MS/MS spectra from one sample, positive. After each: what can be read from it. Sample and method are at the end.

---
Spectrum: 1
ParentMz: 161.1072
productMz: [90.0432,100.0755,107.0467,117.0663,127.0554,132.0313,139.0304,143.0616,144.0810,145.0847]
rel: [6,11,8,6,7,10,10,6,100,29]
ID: Tentatively Tryptamine, NCCc1c[nH]c2ccccc12 or a related isomer (C10H12N2, [M+H]+). This scan alone may not settle the call. Estimated probability 0.52. It comes off at 1.2 min.
Peak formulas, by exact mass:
  144.0810: C10H10N+ (loss of NH3)
Candidates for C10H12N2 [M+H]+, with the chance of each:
  43% Tryptamine, NCCc1c[nH]c2ccccc12
  57% something else

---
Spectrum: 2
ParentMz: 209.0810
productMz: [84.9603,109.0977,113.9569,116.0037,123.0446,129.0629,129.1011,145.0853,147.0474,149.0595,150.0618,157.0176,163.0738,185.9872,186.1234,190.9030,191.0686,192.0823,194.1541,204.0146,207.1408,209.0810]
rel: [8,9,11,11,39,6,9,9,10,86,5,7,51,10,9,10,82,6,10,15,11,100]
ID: Neutral losses: C2H4O2 to 149.0595. Small ions: 123.0446 C7H7O2+. No confident formula. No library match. It comes off at 2.0 min.

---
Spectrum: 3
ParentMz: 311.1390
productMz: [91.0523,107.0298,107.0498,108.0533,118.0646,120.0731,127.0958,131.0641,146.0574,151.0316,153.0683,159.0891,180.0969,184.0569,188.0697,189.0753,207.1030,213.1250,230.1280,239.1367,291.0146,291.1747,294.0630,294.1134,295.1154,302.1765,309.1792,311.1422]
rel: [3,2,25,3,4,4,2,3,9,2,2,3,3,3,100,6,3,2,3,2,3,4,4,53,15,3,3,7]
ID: Likely formula C18H18N2O3 ([M+H]+, ion C18H19N2O3+). Estimated probability 0.95. It comes off at 2.6 min.
Peak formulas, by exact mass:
  107.0498: C7H7O+
  188.0697: C11H10NO2+
  294.1134: C18H16NO3+ (loss of NH3)
Candidates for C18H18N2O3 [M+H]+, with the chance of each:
  14% O=C(O)C(Cc1c[nH]c2ccccc12)NCc1ccc(O)cc1
  86% something else

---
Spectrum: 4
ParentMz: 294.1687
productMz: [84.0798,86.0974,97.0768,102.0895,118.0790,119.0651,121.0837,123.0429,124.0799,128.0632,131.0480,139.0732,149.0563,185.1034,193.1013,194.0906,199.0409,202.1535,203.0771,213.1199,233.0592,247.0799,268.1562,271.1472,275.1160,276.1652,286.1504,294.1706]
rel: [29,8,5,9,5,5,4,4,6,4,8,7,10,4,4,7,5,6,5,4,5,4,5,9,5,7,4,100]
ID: Ion formula probably C16H24NO4+. It comes off at 2.6 min.

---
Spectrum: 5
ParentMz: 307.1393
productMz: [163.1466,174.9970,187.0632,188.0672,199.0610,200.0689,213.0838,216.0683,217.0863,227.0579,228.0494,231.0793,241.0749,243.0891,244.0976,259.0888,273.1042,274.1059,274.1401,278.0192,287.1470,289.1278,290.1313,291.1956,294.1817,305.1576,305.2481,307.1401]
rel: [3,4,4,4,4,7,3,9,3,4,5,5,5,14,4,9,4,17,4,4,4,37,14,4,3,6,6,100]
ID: Neutral losses: H2O to 289.1278. Ranked ion formulas (unconfirmed): C14H19N4O4+ (46% of fragment height). The first would be C14H18N4O4 as [M+H]+. Assuming C14H19N4O4+: fragments: 289.1278 C14H17N4O3+, 188.0672 C6H10N3O4+, 163.1466 C12H19+. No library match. It comes off at 1.4 min.

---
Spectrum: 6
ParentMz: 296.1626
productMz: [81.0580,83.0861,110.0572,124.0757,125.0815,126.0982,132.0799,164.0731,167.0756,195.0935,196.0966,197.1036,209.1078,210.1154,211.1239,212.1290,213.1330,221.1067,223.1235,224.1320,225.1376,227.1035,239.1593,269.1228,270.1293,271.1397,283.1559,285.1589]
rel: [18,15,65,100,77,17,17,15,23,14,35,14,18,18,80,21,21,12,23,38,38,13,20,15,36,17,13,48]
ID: Small ions: 132.0799 C9H10N+, 125.0815 C5H9N4+, 124.0757 C7H10NO+, 83.0861 C6H11+. No confident formula. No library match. It comes off at 2.9 min.

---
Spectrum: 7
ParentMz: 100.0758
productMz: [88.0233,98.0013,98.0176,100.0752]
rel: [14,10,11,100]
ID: Ion formula probably C5H10NO+. It comes off at 1.7 min.

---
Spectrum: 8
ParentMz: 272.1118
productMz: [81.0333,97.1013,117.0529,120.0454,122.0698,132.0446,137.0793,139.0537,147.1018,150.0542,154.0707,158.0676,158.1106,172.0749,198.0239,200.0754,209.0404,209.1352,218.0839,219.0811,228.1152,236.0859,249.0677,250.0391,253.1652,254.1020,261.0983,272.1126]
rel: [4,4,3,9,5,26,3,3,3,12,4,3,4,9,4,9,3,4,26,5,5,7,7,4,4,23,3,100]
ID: Likely formula C12H17NO6 ([M+H]+, ion C12H18NO6+). It comes off at 2.1 min.

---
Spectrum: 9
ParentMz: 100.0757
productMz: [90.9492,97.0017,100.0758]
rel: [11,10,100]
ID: Ion formula probably C5H10NO+. This scan alone may not settle the call. It comes off at 1.2 min.

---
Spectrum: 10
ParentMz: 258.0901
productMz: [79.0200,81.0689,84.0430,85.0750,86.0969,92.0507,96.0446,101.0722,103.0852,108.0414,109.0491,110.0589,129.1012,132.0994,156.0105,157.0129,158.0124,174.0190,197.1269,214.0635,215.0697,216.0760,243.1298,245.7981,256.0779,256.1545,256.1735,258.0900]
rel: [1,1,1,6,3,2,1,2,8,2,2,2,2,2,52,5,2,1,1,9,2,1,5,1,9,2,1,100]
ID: Small ions: 86.0969 C5H12N+, 85.0750 C4H9N2+. Ranked ion formulas (unconfirmed): C10H16N3O3S+ (44% of fragment height). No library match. It comes off at 0.7 min.

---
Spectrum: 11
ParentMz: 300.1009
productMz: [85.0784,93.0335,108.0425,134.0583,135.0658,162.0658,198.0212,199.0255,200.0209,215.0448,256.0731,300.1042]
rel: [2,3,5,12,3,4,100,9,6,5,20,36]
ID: Likely formula C12H17N3O4S ([M+H]+, ion C12H18N3O4S+). Estimated probability 0.84. It comes off at 1.6 min.
Peak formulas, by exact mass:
  198.0212: C8H8NO3S+
  256.0731: C10H14N3O3S+ (loss of C2H4O)

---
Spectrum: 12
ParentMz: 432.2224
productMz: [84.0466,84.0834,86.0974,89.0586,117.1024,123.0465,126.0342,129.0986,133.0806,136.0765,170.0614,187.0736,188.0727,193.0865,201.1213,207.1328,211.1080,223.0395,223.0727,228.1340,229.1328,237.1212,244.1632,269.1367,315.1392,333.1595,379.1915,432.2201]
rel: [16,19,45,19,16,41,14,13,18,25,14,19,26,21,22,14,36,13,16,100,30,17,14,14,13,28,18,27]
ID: Small ions: 117.1024 C5H13N2O+, 89.0586 C4H9O2+. Often a marker: 89.0586 (polyethylene glycol unit); isomers are possible. No confident formula. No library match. It comes off at 2.5 min.

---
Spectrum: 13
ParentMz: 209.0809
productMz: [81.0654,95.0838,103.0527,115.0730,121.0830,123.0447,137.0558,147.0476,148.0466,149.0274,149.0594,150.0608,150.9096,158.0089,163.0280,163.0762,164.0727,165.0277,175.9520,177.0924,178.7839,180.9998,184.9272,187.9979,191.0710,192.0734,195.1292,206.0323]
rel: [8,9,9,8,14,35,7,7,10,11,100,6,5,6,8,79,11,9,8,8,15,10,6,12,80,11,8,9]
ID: Neutral losses: H2O to 191.0710, CH2O2 to 163.0762, C2H4O2 to 149.0594. Small ions: 123.0447 C7H7O2+. No confident formula. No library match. It comes off at 1.1 min.

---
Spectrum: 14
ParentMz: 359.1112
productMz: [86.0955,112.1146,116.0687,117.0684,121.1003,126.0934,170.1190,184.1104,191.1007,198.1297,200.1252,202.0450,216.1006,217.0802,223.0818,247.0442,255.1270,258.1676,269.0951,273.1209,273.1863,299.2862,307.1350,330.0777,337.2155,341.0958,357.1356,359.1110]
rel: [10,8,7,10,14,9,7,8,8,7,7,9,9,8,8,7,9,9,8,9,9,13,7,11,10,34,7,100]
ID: Small ions: 121.1003 C9H13+, 86.0955 C5H12N+. Often a marker: 86.0955 (leucine or isoleucine immonium); isomers are possible. No confident formula. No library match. It comes off at 2.8 min.

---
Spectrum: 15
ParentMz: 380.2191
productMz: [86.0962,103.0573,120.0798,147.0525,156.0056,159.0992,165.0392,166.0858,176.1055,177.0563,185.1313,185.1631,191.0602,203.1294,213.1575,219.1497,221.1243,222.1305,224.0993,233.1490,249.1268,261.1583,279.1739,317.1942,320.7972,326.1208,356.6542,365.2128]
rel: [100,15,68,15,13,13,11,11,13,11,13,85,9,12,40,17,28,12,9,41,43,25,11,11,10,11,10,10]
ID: Small ions: 120.0798 C8H10N+, 86.0962 C5H12N+. Often a marker: 120.0798 (phenylalanine immonium), 86.0962 (leucine or isoleucine immonium); isomers are possible. No confident formula. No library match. It comes off at 2.6 min.

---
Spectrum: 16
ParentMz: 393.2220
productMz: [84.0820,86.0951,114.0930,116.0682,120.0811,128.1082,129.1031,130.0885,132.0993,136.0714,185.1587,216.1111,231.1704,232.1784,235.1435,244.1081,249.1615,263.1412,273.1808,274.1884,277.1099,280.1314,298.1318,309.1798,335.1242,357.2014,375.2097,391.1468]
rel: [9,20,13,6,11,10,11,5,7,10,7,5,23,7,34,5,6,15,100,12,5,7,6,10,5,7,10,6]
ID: Neutral losses: H2O to 375.2097, C6H10O5 to 231.1704. Small ions: 120.0811 C8H10N+. No confident formula. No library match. It comes off at 2.5 min.

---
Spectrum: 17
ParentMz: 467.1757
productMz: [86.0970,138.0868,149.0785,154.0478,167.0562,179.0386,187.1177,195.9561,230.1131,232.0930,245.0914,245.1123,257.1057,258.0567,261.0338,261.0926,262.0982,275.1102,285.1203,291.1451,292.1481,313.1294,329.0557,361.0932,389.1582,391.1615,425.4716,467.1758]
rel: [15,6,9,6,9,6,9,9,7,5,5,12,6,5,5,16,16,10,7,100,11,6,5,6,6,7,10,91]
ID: Neutral losses: C6H8O6 to 291.1451. Small ions: 86.0970 C5H12N+. Often a marker: 86.0970 (leucine or isoleucine immonium); isomers are possible. No confident formula. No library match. It comes off at 1.7 min.

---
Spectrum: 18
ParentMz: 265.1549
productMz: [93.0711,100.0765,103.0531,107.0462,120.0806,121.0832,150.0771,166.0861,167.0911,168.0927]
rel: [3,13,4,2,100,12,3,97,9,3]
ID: Tentatively 2-(5-aminopentanoylamino)-3-phenylpropanoic acid, NCCCCC(=O)NC(Cc1ccccc1)C(=O)O or a related isomer (C14H20N2O3, [M+H]+). Class: Carboxylic acids and derivatives. Estimated probability 0.52. It comes off at 0.5 min.
Peak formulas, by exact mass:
  103.0531: C8H7+
  120.0806: C8H10N+
  166.0861: C9H12NO2+ (loss of C5H9NO)
Candidates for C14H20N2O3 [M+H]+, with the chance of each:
  24% 2-(5-aminopentanoylamino)-3-phenylpropanoic acid, NCCCCC(=O)NC(Cc1ccccc1)C(=O)O
  11% 2-(4-aminopentanoylamino)-3-phenylpropanoic acid, CC(N)CCC(=O)NC(Cc1ccccc1)C(=O)O
  4% 2-[(4-amino-2-methylbutanoyl)amino]-3-phenylpropanoic acid, CC(CCN)C(=O)NC(Cc1ccccc1)C(=O)O
  61% something else

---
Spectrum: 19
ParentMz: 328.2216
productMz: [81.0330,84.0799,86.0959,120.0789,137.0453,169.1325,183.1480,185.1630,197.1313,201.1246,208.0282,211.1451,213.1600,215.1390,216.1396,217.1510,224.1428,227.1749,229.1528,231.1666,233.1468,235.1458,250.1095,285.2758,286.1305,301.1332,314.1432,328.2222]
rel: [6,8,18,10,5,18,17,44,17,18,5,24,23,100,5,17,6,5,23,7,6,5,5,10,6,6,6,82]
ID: Tentatively Ile-Pro-Val, CCC(C)C(N)C(=O)N1CCCC1C(=O)NC(C(=O)O)C(C)C or a related isomer (C16H29N3O4, [M+H]+). Estimated probability 0.50. It comes off at 2.4 min.
Peak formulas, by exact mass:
  81.0330: C5H5O+
  84.0799: C5H10N+
  86.0959: C5H12N+
  169.1325: C9H17N2O+
  183.1480: C10H19N2O+
  197.1313: C15H17+
  213.1600: C11H21N2O2+
  215.1390: C10H19N2O3+
  227.1749: C12H23N2O2+
  229.1528: C11H21N2O3+ (loss of C5H9NO)
  328.2222: C16H30N3O4+ (precursor)
Candidates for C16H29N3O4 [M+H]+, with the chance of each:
  13% Ile-Pro-Val, CCC(C)C(N)C(=O)N1CCCC1C(=O)NC(C(=O)O)C(C)C
  6% Leu-Pro-Val, CC(C)CC(N)C(=O)N1CCCC1C(=O)NC(C(=O)O)C(C)C
  3% Leu-Val-Pro, CC(C)CC(N)C(=O)NC(C(=O)N1CCCC1C(=O)O)C(C)C
  78% something else

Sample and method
Sample origin: Homo sapiens
Mass spectrometer: maXis
Method: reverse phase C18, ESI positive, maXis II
Extract: methanol-water (1:1)
Clinical group: liver cirrhosis
Material: feces
Title: twin study
Repository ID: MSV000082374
